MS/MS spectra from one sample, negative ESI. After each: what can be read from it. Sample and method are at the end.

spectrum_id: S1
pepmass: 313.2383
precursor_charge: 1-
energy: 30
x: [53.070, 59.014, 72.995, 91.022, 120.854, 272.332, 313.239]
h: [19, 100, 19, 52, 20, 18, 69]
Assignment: Ion formula probably C18H33O4-. The spectrum may be mixed. Elutes at 3.9 min.

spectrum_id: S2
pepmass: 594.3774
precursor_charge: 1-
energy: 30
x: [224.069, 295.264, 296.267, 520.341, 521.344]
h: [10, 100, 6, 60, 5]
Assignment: Tentatively the lipid LPC 19:1 (C27H54NO7P, [M+CH3COO]-). Elutes at 3.9 min.
Peaks:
  520.341: C26H51NO7P- loss of C3H6O2
  295.264: C19H35O2-
  224.069: C7H15NO5P-

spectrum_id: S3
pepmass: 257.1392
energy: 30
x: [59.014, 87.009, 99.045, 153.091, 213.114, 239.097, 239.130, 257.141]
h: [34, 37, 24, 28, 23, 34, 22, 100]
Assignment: Ion formula probably C13H21O5-. The spectrum may be mixed. Elutes at 3.9 min.
Peaks:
  257.141: C13H21O5- precursor
  213.114: C11H17O4- loss of C2H4O
  153.091: C9H13O2- loss of C4H8O3
  99.045: C5H7O2- loss of C8H14O3
  87.009: C3H3O3- loss of C10H18O2
  59.014: C2H3O2- loss of C11H18O3
Ranked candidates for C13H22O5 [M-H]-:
  0.16 CC(=O)C(C(C)=O)(C(=O)CC(C)(C)O)C(C)(C)O
  0.11 3,7-dihydroxy-4,8-dimethyl-5-oxoundec-10-enoic acid, C=CCC(C)C(O)CC(=O)C(C)C(O)CC(=O)O
  0.73 other

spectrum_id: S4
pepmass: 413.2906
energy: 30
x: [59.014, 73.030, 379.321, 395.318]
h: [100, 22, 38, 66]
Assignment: Ion formula C23H41O6-; adduct and structure open. A better scan would help confirm this. The spectrum may be mixed. Elutes at 3.9 min.
Peaks:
  73.030: C3H5O2-
  59.014: C2H3O2-

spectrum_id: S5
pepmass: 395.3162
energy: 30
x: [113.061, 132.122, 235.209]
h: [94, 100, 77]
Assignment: Ion formula probably C24H43O4-. The spectrum may be mixed. Elutes at 3.9 min.

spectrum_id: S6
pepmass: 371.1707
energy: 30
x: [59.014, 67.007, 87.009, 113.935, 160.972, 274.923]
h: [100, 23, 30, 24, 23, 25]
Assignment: Ion formula probably C18H27O8-. The spectrum may be mixed. Elutes at 3.9 min.
Peaks:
  87.009: C3H3O3-
  59.014: C2H3O2-

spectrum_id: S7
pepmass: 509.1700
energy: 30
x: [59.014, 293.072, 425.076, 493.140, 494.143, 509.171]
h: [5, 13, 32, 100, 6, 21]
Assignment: Ranked ion formulas (unconfirmed): C22H29N4O8S- (71% of fragment height). Elutes at 3.9 min.

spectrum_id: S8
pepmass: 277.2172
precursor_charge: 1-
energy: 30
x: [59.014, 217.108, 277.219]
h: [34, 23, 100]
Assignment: Likely formula C18H30O2 ([M-H]-, ion C18H29O2-). Likely class: Fatty Acyls. A better scan would help confirm this. The spectrum may be mixed. Elutes at 3.9 min.
Peaks:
  277.219: C18H29O2- precursor
  59.014: C2H3O2-

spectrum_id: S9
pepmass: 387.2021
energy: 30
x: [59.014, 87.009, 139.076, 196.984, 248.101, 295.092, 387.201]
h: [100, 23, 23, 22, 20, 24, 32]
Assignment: Ion formula probably C19H31O8-. The spectrum may be mixed. Elutes at 3.9 min.
Peaks:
  387.201: C19H31O8- precursor
  139.076: C8H11O2-
  87.009: C3H3O3-
  59.014: C2H3O2-

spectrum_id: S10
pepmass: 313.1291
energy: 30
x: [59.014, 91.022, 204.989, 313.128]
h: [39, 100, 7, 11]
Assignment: Ion formula probably C15H21O7-. A better scan would help confirm this. The spectrum may be mixed. Elutes at 3.9 min.

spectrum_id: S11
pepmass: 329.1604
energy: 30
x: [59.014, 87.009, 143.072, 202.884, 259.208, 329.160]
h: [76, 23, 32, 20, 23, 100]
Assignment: Ion formula probably C16H25O7-. Elutes at 3.9 min.
Peaks:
  329.160: C16H25O7- precursor
  143.072: C7H11O3- loss of C9H14O4
  87.009: C3H3O3-
  59.014: C2H3O2-

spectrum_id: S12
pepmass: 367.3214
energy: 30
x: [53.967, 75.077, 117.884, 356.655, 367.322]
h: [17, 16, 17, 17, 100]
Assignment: Ion formula probably C23H43O3-. A better scan would help confirm this. The spectrum may be mixed. Elutes at 3.9 min.

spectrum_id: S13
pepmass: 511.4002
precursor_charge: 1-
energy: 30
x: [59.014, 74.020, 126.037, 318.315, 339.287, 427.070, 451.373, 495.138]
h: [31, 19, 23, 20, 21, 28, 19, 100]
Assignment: Ion formula probably C30H55O6-. A better scan would help confirm this. The spectrum may be mixed. Elutes at 3.8 min.

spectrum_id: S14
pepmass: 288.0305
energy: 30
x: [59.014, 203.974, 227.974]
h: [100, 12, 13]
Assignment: Ranked ion formulas (unconfirmed): C11H12Cl2N3O2- (85% of fragment height). The first would be C11H13Cl2N3O2 as [M-H]-. Under C11H12Cl2N3O2-: assigned ions: 227.974 C8H4Cl2N3O-, 203.974 C6H4Cl2N3O-, 59.014 C2H3O2-. The spectrum may be mixed. Elutes at 3.9 min.

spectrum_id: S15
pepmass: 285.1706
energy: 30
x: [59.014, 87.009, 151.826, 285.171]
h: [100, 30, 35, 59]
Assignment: Ion formula probably C15H25O5-. The spectrum may be mixed. Elutes at 3.9 min.
Peaks:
  285.171: C15H25O5- precursor
  87.009: C3H3O3- loss of C12H22O2
  59.014: C2H3O2-

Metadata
Species: Caenorhabditis elegans
Mass spectrometer: Thermo Orbitrap ID-X Tribrid
Preparation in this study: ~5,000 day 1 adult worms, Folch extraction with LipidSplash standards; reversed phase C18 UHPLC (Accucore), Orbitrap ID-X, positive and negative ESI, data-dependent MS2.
Medium: NGM plates with OP50, 51 mM NaCl
Method: negative mode lipidomics, C18
Material: whole worms (day 1 adults)
Genotype: osm-8(dr170) mutant
Time: day 1 adult
Data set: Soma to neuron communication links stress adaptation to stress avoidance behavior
